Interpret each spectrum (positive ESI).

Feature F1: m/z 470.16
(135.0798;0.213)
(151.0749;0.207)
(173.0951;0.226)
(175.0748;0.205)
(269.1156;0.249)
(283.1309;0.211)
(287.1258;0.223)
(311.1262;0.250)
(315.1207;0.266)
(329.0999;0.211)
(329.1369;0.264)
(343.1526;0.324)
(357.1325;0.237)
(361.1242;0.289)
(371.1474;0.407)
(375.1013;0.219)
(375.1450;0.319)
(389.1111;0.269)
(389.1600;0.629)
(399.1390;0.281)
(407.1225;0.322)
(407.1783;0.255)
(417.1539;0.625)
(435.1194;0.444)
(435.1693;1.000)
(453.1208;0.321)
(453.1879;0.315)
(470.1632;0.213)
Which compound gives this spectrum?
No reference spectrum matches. No formula scored well. Small ions: 135.0798 C9H11O+. Eluted at 288 s.

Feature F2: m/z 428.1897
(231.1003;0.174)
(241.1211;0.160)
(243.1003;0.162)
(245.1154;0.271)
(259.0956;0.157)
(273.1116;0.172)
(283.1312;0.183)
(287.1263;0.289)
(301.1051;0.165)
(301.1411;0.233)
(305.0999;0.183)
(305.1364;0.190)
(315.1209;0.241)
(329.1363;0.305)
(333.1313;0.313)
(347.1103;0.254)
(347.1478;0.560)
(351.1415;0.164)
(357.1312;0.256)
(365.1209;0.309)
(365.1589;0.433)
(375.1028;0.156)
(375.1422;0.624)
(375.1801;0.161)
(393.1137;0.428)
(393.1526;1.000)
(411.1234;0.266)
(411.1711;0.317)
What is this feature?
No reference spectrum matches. No formula scored well. Eluted at 288 s.

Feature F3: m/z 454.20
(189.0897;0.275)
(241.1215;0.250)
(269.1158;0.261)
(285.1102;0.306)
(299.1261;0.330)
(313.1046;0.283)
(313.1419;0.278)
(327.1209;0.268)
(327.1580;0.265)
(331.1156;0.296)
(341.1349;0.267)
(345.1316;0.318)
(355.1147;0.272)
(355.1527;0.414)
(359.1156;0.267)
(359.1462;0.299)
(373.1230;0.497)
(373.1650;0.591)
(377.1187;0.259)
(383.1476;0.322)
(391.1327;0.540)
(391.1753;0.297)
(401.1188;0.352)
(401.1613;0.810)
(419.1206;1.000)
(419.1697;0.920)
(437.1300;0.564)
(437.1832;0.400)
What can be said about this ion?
Likely metal adduct ion. Eluted at 289 s.

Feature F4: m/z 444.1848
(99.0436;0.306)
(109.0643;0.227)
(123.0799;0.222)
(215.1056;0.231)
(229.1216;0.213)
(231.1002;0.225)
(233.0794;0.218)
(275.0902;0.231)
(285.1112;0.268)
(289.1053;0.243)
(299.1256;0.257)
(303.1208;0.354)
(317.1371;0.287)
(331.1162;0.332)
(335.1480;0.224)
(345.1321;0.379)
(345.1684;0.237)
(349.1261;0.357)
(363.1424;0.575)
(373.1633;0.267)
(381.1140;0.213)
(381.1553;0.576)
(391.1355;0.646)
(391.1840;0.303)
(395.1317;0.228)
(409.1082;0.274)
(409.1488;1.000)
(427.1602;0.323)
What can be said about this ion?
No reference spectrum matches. No formula scored well. Small ions: 123.0799 C8H11O+, 109.0643 C7H9O+, 99.0436 C5H7O2+. Eluted at 289 s.

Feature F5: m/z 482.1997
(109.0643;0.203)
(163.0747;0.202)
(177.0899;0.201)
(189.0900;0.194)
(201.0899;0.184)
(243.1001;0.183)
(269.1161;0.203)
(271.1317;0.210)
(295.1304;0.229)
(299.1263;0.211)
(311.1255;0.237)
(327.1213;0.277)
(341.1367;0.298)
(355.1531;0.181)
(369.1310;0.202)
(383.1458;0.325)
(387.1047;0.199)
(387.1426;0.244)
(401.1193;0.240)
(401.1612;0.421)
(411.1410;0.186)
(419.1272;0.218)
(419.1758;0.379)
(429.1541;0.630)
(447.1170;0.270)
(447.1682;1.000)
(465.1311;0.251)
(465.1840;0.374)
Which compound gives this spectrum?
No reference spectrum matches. No formula scored well. Small ions: 109.0643 C7H9O+. Eluted at 289 s.

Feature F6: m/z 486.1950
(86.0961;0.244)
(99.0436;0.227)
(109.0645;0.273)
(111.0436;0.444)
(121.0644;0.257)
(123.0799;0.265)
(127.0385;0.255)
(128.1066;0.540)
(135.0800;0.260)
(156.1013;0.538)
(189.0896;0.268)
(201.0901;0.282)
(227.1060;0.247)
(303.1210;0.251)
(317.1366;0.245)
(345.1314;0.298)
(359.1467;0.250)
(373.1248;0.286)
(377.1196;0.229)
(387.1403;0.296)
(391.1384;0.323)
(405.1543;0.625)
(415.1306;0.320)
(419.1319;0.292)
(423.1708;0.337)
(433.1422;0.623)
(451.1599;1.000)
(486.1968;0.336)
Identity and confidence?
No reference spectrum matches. No formula scored well. Small ions: 156.1013 C8H14NO2+, 135.0800 C9H11O+, 128.1066 C7H14NO+, 127.0385 C6H7O3+, 123.0799 C8H11O+, 121.0644 C8H9O+, 111.0436 C6H7O2+, 109.0645 C7H9O+, 99.0436 C5H7O2+, 86.0961 C5H12N+. Often a marker: 86.0961 (leucine or isoleucine immonium); isomers are possible. Eluted at 290 s.

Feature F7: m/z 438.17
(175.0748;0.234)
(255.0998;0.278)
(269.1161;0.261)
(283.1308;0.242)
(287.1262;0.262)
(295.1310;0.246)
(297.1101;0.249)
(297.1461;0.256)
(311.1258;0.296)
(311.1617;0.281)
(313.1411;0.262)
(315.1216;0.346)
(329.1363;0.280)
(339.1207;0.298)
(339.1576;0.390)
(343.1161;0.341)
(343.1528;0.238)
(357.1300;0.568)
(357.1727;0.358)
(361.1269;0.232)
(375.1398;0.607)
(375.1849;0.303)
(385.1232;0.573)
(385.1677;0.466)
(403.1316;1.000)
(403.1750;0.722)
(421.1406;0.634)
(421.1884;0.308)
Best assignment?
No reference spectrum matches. No formula scored well. Eluted at 291 s.

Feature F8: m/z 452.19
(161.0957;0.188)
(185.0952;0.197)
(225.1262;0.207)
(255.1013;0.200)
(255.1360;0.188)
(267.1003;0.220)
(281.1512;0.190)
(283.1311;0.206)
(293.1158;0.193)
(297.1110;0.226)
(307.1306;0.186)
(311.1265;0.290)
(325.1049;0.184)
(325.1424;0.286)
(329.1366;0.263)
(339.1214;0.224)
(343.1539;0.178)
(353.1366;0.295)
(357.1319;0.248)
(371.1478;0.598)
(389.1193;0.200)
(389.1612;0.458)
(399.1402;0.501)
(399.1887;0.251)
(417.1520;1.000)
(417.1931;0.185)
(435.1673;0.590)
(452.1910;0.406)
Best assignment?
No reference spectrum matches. No formula scored well. Eluted at 292 s.

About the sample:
Source given for the study: environmental samples
Acquired on: Q Exactive
Sample: setting: Amazon rain-forest soil; method: C18 reverse phase, positive mode, Q Exactive; material: soil dissolved organic matter; extract: solid phase extraction (PPL), methanol
Title: Soil DOM
Repository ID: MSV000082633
